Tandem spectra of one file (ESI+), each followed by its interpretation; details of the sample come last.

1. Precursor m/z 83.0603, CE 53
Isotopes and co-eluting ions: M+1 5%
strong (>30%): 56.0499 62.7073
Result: Ion formula C4H7N2+; adduct and structure open. A better scan would help confirm this. (p = 0.98). RT 25.6 min.
Peak formulas, by exact mass: 56.0499 C3H6N+ (loss of HCN)
Ranked candidates for C4H6N2 [M+H]+: Fomepizole, Cc1cn[nH]c1: 19%; 1-Methylimidazole, Cn1ccnc1: 5%; not listed: 76%

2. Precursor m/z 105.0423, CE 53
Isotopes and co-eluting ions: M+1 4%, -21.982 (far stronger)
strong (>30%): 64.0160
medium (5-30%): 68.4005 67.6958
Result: Ion formula C4H6N2Na+; adduct and structure open. This ion alone may not settle the call. (p = 0.97). RT 25.6 min.
Peak formulas, by exact mass: 64.0160 C2H3NNa+ (loss of C2H3N)

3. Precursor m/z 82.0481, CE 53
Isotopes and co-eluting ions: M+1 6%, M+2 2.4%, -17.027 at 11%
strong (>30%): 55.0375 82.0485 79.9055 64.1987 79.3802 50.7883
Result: Ion formula C4H5N2+; adduct and structure open. What was isolated is the M+1 isotope of that ion. RT 25.6 min.

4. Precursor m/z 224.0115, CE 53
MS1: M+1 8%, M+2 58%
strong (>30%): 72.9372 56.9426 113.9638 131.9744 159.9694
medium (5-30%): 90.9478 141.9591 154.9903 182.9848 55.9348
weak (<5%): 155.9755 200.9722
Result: Likely inorganic or metal-containing ion. (p = 0.80). RT 25.6 min.

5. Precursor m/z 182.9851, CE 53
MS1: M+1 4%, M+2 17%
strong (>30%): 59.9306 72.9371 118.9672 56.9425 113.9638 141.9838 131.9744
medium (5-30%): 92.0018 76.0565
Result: Likely inorganic or metal-containing ion. (p = 0.80). RT 25.7 min.

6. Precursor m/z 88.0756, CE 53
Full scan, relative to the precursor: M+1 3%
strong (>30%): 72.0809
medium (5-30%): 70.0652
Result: Ion formula C4H10NO+; adduct and structure open. RT 25.7 min.

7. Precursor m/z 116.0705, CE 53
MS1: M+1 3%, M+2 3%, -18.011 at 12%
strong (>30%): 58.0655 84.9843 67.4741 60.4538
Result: Ion formula C5H10NO2+; adduct and structure open. A better scan would help confirm this. Much of the strong signal is not assigned to this ion. RT 25.7 min.

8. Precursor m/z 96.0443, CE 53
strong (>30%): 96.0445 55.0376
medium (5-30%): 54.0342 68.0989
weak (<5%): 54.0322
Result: Ion formula C5H6NO+; adduct and structure open. A better scan would help confirm this. The spectrum may be mixed. RT 25.7 min.

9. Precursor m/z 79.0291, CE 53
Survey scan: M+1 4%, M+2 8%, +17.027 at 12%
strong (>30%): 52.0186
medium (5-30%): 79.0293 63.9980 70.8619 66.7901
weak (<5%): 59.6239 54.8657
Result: C4H3N2+; most likely C4H2N2 as [M+H]+. No structure assigned. (p = 0.93). RT 25.7 min.
Peak formulas, by exact mass: 52.0186 C3H2N+ (loss of HCN); 79.0293 C4H3N2+ (precursor)
Ranked candidates for C4H2N2 [M+H]+: fumaronitrile, N#CC=CC#N: 21%; not listed: 79%

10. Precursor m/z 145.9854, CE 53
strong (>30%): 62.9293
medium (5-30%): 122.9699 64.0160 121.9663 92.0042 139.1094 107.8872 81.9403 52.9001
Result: Likely inorganic or metal-containing ion. (p = 0.80). RT 25.8 min.

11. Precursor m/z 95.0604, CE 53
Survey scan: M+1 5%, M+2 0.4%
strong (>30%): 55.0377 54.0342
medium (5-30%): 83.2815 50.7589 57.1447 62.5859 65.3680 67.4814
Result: Ion formula C5H7N2+; adduct and structure open. Much of the strong signal is not assigned to this ion. RT 25.8 min.

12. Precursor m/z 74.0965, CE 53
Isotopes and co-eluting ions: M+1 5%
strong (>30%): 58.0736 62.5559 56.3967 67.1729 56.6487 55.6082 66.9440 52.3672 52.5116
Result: Ion formula C4H12N+; adduct and structure open. A better scan would help confirm this. Much of the strong signal is not assigned to this ion. RT 25.8 min.

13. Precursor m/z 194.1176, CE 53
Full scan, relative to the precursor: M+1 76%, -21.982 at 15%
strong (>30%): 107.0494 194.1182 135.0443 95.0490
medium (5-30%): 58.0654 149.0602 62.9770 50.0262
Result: Mass differences fit C2H7N to 149.0602, C3H9N to 135.0443. Formula: undetermined. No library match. RT 25.8 min.

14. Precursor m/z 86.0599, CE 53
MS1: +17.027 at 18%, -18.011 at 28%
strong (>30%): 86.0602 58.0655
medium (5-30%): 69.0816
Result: Ion formula C4H8NO+; adduct and structure open. A better scan would help confirm this. (p = 0.96). RT 25.8 min.
Peak formulas, by exact mass: 58.0655 C3H8N+ (loss of CO); 86.0602 C4H8NO+ (precursor)
Ranked candidates: 1,3-dimethylaziridin-2-one, CC1C(=O)N1C as [M+H]+: 19%; 1,1-dimethylaziridin-1-ium-2-one, C[N+]1(C)CC1=O as [M]+: 5%; 3-ethylaziridin-2-one, CCC1NC1=O as [M+H]+: 4%; not listed: 72%

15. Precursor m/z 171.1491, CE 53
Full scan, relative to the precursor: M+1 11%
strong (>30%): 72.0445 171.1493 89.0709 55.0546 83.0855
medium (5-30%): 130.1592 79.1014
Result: C9H19N2O+; most likely C9H18N2O as [M+H]+. No structure assigned. (p = 0.87). RT 25.8 min.
Peak formulas, by exact mass: 55.0546 C4H7+ (loss of C5H12N2O); 72.0445 C3H6NO+ (loss of C6H13N); 83.0855 C6H11+ (loss of C3H8N2O); 89.0709 C3H9N2O+ (loss of C6H10); 171.1493 C9H19N2O+ (precursor)
Ranked candidates for C9H18N2O [M+H]+: 3-Cyclohexyl-1,1-dimethylurea, CN(C)C(=O)NC1CCCCC1: 27%; not listed: 73%

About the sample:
Mass spectrometer: Thermo Q Exactive Orbitrap
This injection: run type: blank
Title: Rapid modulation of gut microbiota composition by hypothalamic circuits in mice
